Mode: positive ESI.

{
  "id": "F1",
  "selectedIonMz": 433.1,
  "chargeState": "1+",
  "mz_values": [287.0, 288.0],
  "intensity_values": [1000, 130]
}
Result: Tentative composition C21H21O10+. Possibly formed in the source. Retention 34.8 min. Energy setting: 35.

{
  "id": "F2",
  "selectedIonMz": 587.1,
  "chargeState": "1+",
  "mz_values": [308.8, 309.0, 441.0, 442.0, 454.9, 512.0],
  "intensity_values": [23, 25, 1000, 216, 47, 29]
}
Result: Tentative composition C26H28NaO14+. Another ion of the same compound would help confirm this. Retention 34.8 min. Energy setting: 35.

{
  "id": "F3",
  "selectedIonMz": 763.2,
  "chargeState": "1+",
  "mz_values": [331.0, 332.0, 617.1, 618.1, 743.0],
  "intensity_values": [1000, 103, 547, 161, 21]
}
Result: The ion is C33H40NaO19+. Another ion of the same compound would help confirm this. Retention 35.2 min. Energy setting: 35.

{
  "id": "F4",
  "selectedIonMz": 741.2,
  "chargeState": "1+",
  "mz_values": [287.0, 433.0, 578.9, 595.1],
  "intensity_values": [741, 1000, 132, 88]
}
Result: The ion is C33H41O19+. This scan alone may not settle the call. Retention 35.2 min. Energy setting: 35.

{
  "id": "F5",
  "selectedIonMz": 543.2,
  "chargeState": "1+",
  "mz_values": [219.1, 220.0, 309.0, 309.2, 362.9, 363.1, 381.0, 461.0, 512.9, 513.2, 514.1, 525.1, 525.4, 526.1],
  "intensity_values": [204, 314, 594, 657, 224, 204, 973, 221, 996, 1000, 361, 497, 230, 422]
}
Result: Tentative composition C26H32NaO11+. This spectrum alone may not be enough to confirm it. Retention 35.7 min. Energy setting: 35.

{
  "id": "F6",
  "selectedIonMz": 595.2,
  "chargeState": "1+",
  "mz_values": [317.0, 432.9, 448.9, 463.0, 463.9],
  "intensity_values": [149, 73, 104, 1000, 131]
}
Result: Tentative composition C27H31O15+. This spectrum alone may not be enough to confirm it. Retention 35.7 min. Energy setting: 35.

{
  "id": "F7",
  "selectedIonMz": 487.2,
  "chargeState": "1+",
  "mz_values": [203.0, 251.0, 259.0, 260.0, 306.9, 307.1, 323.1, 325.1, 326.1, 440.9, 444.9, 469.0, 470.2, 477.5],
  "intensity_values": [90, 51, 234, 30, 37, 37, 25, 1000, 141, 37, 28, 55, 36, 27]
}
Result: Tentative composition C21H36NaO11+. This spectrum alone may not be enough to confirm it. Retention 35.8 min. Energy setting: 35.

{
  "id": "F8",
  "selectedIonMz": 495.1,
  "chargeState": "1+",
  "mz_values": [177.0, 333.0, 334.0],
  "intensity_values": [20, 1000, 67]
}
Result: The ion is C22H23O13+. This scan alone may not settle the call. Retention 36.5 min. Energy setting: 35.

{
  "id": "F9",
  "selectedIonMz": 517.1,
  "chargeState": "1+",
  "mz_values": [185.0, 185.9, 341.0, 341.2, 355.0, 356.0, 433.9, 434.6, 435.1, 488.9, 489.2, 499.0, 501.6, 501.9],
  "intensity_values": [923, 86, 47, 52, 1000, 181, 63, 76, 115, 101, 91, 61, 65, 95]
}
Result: The ion is C22H22NaO13+. Another ion of the same compound would help confirm this. Retention 36.6 min. Energy setting: 35.

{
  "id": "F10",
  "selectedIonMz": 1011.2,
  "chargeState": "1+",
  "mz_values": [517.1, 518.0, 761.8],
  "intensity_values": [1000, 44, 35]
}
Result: The ion is C44H44NaO26+. Another ion of the same compound would help confirm this. Retention 36.6 min. Energy setting: 35.

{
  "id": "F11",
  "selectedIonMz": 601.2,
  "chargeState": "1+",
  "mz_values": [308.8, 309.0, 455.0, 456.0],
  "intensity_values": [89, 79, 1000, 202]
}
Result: The ion is C27H30NaO14+. Another ion of the same compound would help confirm this. Retention 36.8 min. Energy setting: 35.

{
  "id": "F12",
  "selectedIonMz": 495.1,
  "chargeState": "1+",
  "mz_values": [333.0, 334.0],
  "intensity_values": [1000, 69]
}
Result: The ion is C22H23O13+. This scan alone may not settle the call. Retention 36.8 min. Energy setting: 35.

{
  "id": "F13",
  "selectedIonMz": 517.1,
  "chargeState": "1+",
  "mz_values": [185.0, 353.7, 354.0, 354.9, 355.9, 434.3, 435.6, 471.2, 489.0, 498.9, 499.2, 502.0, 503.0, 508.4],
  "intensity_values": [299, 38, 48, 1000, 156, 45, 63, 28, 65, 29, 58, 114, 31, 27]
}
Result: The ion is C22H22NaO13+. Another ion of the same compound would help confirm this. Retention 37.0 min. Energy setting: 35.

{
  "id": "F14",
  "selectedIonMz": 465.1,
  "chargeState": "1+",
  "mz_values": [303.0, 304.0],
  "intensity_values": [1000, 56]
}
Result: Tentative composition C21H21O12+. This scan alone may not settle the call. Retention 37.4 min. Energy setting: 35.

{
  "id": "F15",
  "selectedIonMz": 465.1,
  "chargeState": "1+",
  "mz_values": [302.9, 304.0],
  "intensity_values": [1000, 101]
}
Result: Tentative composition C21H21O12+. This scan alone may not settle the call. Retention 37.5 min. Energy setting: 35.

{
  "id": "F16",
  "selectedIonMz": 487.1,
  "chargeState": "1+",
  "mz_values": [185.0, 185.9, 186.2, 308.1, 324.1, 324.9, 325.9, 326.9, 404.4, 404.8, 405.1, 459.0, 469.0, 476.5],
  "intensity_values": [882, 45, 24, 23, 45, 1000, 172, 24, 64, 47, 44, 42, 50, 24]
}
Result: Tentative composition C21H20NaO12+. Another ion of the same compound would help confirm this. Retention 37.7 min. Energy setting: 35.

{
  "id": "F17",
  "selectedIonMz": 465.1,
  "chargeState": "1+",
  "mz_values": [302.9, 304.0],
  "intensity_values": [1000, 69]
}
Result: Tentative composition C21H21O12+. This scan alone may not settle the call. Retention 38.3 min. Energy setting: 35.

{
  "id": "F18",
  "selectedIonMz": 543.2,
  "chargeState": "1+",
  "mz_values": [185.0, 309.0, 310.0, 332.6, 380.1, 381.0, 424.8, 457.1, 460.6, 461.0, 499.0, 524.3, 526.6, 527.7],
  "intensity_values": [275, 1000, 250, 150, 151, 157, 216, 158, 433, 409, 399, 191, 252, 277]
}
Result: Tentative composition C26H32NaO11+. This spectrum alone may not be enough to confirm it. Retention 38.3 min. Energy setting: 35.

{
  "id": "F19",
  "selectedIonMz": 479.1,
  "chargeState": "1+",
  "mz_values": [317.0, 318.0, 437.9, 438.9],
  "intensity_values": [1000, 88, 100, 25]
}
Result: Tentative composition C22H23O12+. This scan alone may not settle the call. Retention 38.5 min. Energy setting: 35.

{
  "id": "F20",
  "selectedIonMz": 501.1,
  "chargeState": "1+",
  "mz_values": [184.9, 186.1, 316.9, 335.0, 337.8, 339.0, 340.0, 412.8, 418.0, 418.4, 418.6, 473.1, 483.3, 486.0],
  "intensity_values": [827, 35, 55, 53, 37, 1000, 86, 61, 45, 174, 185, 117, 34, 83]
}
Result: Tentative composition C22H22NaO12+. Another ion of the same compound would help confirm this. Retention 38.7 min. Energy setting: 35.

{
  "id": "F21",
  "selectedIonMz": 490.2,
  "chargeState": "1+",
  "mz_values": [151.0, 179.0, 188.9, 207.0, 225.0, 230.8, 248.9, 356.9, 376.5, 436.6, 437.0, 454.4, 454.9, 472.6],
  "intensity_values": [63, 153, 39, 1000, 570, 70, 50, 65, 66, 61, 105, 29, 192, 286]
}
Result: Tentative composition C22H36NO11+. This spectrum alone may not be enough to confirm it. Retention 39.1 min. Energy setting: 35.

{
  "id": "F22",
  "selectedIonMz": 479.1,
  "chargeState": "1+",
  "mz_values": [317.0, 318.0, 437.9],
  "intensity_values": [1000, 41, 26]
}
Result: Tentative composition C22H23O12+. This scan alone may not settle the call. Retention 39.4 min. Energy setting: 35.

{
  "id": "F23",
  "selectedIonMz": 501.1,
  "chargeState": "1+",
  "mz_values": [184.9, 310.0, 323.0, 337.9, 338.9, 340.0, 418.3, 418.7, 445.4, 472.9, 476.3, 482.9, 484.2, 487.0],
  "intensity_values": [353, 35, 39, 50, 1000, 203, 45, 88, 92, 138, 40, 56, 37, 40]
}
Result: Tentative composition C22H22NaO12+. Another ion of the same compound would help confirm this. Retention 39.5 min. Energy setting: 35.

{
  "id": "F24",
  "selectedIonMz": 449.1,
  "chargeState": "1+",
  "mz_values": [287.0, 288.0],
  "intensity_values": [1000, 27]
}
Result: Tentative composition C21H21O11+. This scan alone may not settle the call. Retention 39.6 min. Energy setting: 35.

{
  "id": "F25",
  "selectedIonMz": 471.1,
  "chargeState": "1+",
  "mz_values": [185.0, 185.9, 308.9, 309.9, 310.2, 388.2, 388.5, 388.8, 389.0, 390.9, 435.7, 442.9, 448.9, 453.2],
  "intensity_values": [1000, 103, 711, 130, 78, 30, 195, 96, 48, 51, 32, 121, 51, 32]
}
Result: Tentative composition C21H20NaO11+. Another ion of the same compound would help confirm this. Retention 39.7 min. Energy setting: 35.

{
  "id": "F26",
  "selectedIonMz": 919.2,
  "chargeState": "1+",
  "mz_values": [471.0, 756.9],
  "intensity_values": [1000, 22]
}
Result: Tentatively Luteolin-7-glucoside, O=c1cc(-c2ccc(O)c(O)c2)oc2cc(OC3OC(CO)C(O)C(O)C3O)cc(O)c12 or a related isomer (C21H20O11, [2M+Na]+). Another ion of the same compound would help confirm this. Retention 39.7 min. Energy setting: 35.

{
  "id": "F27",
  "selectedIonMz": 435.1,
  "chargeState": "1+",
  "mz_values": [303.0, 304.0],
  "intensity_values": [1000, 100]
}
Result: Tentative composition C20H19O11+. This scan alone may not settle the call. Retention 40.1 min. Energy setting: 35.

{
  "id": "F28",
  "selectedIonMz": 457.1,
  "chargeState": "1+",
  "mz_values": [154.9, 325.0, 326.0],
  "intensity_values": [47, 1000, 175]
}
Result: Tentative composition C20H18NaO11+. Another ion of the same compound would help confirm this. Retention 40.2 min. Energy setting: 35.

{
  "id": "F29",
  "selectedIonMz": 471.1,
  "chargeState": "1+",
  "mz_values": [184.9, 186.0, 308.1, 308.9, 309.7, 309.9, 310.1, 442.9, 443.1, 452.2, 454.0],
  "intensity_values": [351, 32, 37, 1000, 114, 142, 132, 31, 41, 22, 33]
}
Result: Tentative composition C21H20NaO11+. Another ion of the same compound would help confirm this. Retention 40.5 min. Energy setting: 35.

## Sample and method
Organism listed for the study: Lotus japonicus
Mass spectrometer: LTQ-FT (Thermo Fisher Scientific)
Run details: ecotype: MG-20; tissue: stem; organism: Lotus japonicus
Dataset: Metabolic profiling of flavonoids in Lotus japonicus
